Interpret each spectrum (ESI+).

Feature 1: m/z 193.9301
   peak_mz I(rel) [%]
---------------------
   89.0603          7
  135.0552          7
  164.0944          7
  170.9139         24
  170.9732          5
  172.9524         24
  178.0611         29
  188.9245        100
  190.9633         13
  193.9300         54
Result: Probably not a sample metabolite as such: iron adduct ion, FeC3H5NO3Cl+. It comes off at 0.4 min.

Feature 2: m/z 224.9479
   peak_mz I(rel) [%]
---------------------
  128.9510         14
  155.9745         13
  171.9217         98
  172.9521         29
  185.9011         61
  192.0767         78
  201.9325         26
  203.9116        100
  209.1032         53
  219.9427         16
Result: Reads as inorganic or metal-containing ion. It comes off at 0.4 min.

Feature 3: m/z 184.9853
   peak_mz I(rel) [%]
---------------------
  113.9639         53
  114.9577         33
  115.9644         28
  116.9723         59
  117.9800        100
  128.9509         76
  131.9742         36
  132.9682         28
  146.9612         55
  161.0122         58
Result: Reads as inorganic or metal-containing ion. It comes off at 0.4 min.

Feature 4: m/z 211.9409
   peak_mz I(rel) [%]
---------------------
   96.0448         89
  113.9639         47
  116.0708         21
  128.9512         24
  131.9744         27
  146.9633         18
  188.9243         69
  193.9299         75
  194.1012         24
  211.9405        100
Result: Reads as inorganic or metal-containing ion. It comes off at 0.4 min.

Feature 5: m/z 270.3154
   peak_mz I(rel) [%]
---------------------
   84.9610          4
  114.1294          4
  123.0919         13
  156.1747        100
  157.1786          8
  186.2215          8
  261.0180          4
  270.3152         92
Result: Ion formula probably C18H40N+. It comes off at 0.4 min.
Peaks:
270.3152 precursor
186.2215 C12H28N+ (loss of C6H12)
156.1747 C10H22N+
Possible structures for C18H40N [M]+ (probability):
dihexyl(dipropyl)azanium, CCCCCC[N+](CCC)(CCC)CCCCCC, p=0.27
something else, p=0.73

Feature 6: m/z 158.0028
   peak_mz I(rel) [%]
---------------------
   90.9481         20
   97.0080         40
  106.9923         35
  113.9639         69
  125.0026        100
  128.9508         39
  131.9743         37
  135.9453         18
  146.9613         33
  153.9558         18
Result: Reads as inorganic or metal-containing ion. It comes off at 0.4 min.

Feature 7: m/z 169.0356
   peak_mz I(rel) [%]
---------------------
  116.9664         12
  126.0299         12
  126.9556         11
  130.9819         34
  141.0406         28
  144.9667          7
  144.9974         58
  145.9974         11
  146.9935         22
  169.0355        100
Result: The ion is C5H5N4O3+. Much of the strong signal is not assigned to this ion. It comes off at 0.5 min.

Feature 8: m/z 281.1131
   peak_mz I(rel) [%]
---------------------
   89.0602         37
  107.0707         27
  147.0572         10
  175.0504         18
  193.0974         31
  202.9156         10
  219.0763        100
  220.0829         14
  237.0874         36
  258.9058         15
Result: Ion formula probably C13H17N2O5+. A better scan would help confirm this. It comes off at 0.5 min.
Peaks:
237.0874 C11H13N2O4+ (loss of C2H4O)
219.0763 C11H11N2O3+ (loss of C2H6O2)
193.0974 C10H13N2O2+ (loss of C3H4O3)
175.0504 C9H7N2O2+
147.0572 C8H7N2O+
107.0707 C4H11O3+
89.0602 C4H9O2+
Possible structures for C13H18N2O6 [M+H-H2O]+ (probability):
Cc1ccc(NC(=O)OCCO)cc1NC(=O)OCCO, p=0.16
something else, p=0.84

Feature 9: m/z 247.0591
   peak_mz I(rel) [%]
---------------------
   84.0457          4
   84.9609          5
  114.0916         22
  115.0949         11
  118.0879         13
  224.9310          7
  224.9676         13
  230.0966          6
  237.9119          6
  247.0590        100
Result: Ion formula probably C9H12KN4O2+. Another ion of the same compound would help confirm this. It comes off at 0.5 min.

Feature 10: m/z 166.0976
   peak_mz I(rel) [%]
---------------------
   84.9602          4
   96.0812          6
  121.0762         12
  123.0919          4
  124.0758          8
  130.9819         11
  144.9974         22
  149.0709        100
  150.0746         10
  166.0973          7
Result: Ion C8H12N3O+, likely [M+H]+ of C8H11N3O; structure open. It comes off at 0.5 min.
Peaks:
166.0973 precursor
149.0709 C8H9N2O+ (loss of NH3)
124.0758 C7H10NO+ (loss of CH2N2)
121.0762 C7H9N2+ (loss of CH3NO)
96.0812 C6H10N+ (loss of C2H2N2O)
Possible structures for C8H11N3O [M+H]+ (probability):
(3-amino-4-methylphenyl)urea, Cc1ccc(NC(N)=O)cc1N, p=0.25
(5-amino-2-methylphenyl)urea, Cc1ccc(N)cc1NC(N)=O, p=0.11
(3-amino-2-methylphenyl)urea, Cc1c(N)cccc1NC(N)=O, p=0.03
something else, p=0.61

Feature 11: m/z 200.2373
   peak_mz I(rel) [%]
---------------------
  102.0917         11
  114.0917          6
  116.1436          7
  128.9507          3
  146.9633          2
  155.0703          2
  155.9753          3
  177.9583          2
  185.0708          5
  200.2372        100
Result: Ion formula probably C13H30N+. It comes off at 0.5 min.

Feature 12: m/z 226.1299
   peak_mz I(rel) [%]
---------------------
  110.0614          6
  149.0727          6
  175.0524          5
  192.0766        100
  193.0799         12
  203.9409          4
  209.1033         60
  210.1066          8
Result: Ion formula probably C9H16N5O2+. Much of the strong signal is not assigned to this ion. It comes off at 0.5 min.

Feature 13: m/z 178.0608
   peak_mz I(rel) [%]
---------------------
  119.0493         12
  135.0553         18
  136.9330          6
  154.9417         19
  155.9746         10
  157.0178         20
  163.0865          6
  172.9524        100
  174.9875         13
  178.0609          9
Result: Ion C8H8N3O2+, likely [M+H]+ of C8H7N3O2; structure open. Much of the strong signal is not assigned to this ion. It comes off at 0.5 min.

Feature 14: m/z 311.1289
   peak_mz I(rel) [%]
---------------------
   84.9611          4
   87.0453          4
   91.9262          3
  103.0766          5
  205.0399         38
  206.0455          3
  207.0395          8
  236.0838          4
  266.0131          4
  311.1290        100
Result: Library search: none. No confident formula. Fragments with one fitting formula: 87.0453 C4H7O2+. It comes off at 0.5 min.

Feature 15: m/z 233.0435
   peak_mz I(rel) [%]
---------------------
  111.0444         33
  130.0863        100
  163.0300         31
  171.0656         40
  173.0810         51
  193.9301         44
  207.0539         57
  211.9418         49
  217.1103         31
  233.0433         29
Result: Reads as inorganic or metal-containing ion. A better scan would help confirm this. It comes off at 0.5 min.

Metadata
Species: Homo sapiens
Acquired on: Q Exactive
Study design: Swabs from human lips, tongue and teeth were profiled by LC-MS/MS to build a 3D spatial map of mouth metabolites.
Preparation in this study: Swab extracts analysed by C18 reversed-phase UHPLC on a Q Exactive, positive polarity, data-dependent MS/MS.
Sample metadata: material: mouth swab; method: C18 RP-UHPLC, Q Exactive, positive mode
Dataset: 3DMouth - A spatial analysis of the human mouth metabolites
